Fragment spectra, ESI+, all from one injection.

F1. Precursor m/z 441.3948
++++ [>60%]	59.0612
+++ [25-60%]	71.0863 [C5H11+]; 129.0548 [C6H9O3+]; 57.0709 [C4H9+]; 111.0447 [C6H7O2+]; 101.0605 [C5H9O2+]; 147.0658 [C6H11O4+]
++ [5-25%]	85.1019 [C6H13+]; 164.9210; 311.2594 [C19H35O3+]; 90.9772; 241.1795; 306.1747; 83.0499 [C5H7O+]; 77.8730; 68.0044
Result: Likely formula C27H52O4 ([M+H]+, ion C27H53O4+). Likely class: Fatty Acyls. (p = 0.90). Observed at 0.1 min.
Ranked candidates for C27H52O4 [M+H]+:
CCCCCCCCCCCCCOC(=O)CCCCC(=O)OCCCCCCCC (in silico), p=14%
not listed, p=86%

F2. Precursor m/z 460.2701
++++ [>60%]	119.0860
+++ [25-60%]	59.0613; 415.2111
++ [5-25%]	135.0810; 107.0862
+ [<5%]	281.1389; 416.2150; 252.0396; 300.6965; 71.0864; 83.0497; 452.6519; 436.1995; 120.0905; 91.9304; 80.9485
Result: Fragments with one fitting formula: 119.0860 C9H11+, 107.0862 C8H11+, 59.0613 C2H7N2+. Formula: undetermined. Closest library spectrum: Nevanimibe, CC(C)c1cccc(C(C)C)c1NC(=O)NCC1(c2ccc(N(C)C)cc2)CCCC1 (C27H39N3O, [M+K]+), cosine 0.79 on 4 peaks; too weak to name it. Observed at 0.1 min.

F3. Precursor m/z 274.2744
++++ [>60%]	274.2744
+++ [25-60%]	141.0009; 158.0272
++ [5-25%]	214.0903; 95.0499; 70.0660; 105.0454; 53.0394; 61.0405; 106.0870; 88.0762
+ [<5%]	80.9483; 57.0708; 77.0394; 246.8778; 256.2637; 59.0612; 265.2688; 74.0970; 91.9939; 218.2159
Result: Composition C16H36NO2+; not identified further. Observed at 0.1 min.

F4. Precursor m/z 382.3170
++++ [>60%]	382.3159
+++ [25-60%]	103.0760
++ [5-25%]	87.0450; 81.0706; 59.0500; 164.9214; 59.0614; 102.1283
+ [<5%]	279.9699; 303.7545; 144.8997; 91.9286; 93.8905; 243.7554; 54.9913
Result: Fragments with one fitting formula: 103.0760 C5H11O2+, 102.1283 C6H16N+, 87.0450 C4H7O2+, 81.0706 C6H9+, 59.0614 C2H7N2+, 59.0500 C3H7O+. Formula candidates: C20H40N5O2+ (score 0.15, explains 56%). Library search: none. Observed at 0.2 min.

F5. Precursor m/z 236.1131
++++ [>60%]	159.0654 [C7H11O4+]
++ [5-25%]	219.0480; 113.0601 [C6H9O2+]; 104.0712
+ [<5%]	57.0343 [C3H5O+]; 194.1550; 117.0549; 160.0689; 141.0011; 135.1172; 91.9355; 90.9773
Result: [M+NH4]+ of C9H14O6; probably triacetin, CC(=O)OCC(COC(C)=O)OC(C)=O or a near isomer. (p = 0.84). Observed at 0.2 min.
Ranked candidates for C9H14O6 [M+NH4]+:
triacetin, CC(=O)OCC(COC(C)=O)OC(C)=O, p=42%
1,1-diacetyloxypropan-2-yl acetate, CC(=O)OC(C)C(OC(C)=O)OC(C)=O, p=4%
not listed, p=54%

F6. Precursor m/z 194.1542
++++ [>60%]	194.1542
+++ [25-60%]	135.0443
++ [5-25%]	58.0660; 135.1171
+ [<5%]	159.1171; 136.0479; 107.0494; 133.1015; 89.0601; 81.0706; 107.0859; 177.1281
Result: Likely formula C12H19NO ([M+H]+, ion C12H20NO+). Observed at 0.3 min.

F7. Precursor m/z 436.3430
++++ [>60%]	149.0236 [C8H5O3+]
++ [5-25%]	167.0342 [C8H7O4+]; 71.0864 [C5H11+]; 57.0708 [C4H9+]; 150.0264
+ [<5%]	279.1592 [C16H23O4+]; 113.1330
Result: Likely formula C26H42O4 ([M+NH4]+, ion C26H46NO4+). Likely class: Benzene and substituted derivatives. (p = 0.93). Observed at 0.3 min.
Ranked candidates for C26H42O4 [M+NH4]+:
Dinonyl phthalate, CCCCCCCCCOC(=O)c1ccccc1C(=O)OCCCCCCCCC, p=11%
Octyl decyl phthalate, CCCCCCCCCCOC(=O)c1ccccc1C(=O)OCCCCCCCC, p=5%
1-O-heptyl 2-O-undecyl benzene-1,2-dicarboxylate, CCCCCCCCCCCOC(=O)c1ccccc1C(=O)OCCCCCCC, p=4%
bis(2-ethylheptyl) benzene-1,2-dicarboxylate, CCCCCC(CC)COC(=O)c1ccccc1C(=O)OCC(CC)CCCCC, p=3%
not listed, p=77%

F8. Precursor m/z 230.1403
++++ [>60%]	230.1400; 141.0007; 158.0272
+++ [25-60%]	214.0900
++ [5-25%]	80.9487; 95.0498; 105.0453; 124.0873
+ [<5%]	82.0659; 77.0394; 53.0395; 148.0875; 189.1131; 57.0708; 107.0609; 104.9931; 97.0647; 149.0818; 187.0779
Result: Tentative composition C11H20NO4+. This scan alone may not settle the call. Some main peaks are unassigned, so the spectrum may be mixed. Observed at 0.5 min.

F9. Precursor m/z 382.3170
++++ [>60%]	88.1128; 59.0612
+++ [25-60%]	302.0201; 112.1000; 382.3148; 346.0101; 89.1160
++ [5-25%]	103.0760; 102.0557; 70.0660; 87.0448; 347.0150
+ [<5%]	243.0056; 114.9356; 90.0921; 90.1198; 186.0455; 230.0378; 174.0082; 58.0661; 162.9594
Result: Fragments with one fitting formula: 103.0760 C5H11O2+, 102.0557 C4H8NO2+, 88.1128 C5H14N+, 87.0448 C4H7O2+, 70.0660 C4H8N+, 59.0612 C2H7N2+. Formula: undetermined. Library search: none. Observed at 0.6 min.

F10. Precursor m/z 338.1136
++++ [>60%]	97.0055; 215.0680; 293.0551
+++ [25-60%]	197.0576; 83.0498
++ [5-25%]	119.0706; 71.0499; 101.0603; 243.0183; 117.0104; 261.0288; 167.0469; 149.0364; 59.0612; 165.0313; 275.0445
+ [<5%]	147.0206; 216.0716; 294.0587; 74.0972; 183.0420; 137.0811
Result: Fragments with one fitting formula: 119.0706 C5H11O3+, 83.0498 C5H7O+, 71.0499 C4H7O+, 59.0612 C2H7N2+. Formula: undetermined. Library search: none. Observed at 0.6 min.

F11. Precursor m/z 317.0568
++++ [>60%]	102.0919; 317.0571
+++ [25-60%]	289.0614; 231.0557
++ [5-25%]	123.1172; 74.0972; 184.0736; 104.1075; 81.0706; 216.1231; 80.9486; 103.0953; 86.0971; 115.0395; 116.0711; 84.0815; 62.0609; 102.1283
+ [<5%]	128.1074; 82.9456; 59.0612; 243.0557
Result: Fragments with one fitting formula: 116.0711 C5H10NO2+, 115.0395 C5H7O3+, 104.1075 C5H14NO+, 102.1283 C6H16N+, 86.0971 C5H12N+, 84.0815 C5H10N+, 81.0706 C6H9+, 74.0972 C4H12N+, 62.0609 C2H8NO+. Formula: undetermined. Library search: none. Observed at 0.7 min.

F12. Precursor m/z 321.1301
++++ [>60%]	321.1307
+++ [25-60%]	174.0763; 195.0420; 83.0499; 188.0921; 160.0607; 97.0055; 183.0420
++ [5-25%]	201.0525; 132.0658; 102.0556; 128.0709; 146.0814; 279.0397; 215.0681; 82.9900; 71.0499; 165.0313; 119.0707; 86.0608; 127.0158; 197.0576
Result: Fragments with one fitting formula: 146.0814 C6H12NO3+, 132.0658 C5H10NO3+, 119.0707 C5H11O3+, 102.0556 C4H8NO2+, 86.0608 C4H8NO+, 83.0499 C5H7O+, 71.0499 C4H7O+. Formula: undetermined. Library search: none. Observed at 0.7 min.

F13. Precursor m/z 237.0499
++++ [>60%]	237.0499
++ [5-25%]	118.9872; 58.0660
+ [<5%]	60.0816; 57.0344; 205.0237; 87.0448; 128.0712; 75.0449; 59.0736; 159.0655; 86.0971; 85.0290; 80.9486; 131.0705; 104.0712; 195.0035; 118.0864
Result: Mass differences fit CH4O to 205.0237. Fragments with one fitting formula: 87.0448 C4H7O2+, 85.0290 C4H5O2+, 75.0449 C3H7O2+, 58.0660 C3H8N+, 57.0344 C3H5O+. Formula: undetermined. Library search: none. Observed at 0.7 min.

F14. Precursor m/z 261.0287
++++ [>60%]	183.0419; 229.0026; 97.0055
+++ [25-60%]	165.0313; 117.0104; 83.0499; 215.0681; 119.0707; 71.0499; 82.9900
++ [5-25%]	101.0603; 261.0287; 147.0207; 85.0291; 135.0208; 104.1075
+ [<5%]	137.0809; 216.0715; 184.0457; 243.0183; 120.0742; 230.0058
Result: Reads as calcium adduct ion (CaC8H13O7+). (p = 0.67). Observed at 0.7 min.

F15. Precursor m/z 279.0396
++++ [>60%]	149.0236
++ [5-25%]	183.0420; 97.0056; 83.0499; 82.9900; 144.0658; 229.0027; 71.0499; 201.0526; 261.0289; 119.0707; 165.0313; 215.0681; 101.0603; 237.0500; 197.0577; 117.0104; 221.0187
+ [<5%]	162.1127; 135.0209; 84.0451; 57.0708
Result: Tentative composition C8H17KO6P+. Another ion of the same compound would help confirm this. Observed at 0.7 min.

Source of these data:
Species: Homo sapiens
Study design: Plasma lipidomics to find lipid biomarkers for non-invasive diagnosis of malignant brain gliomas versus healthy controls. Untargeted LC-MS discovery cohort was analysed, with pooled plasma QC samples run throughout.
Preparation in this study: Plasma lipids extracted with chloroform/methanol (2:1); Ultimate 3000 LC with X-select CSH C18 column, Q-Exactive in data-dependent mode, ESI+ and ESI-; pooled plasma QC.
Extract: chloroform/methanol (2:1)
Material: plasma
Title: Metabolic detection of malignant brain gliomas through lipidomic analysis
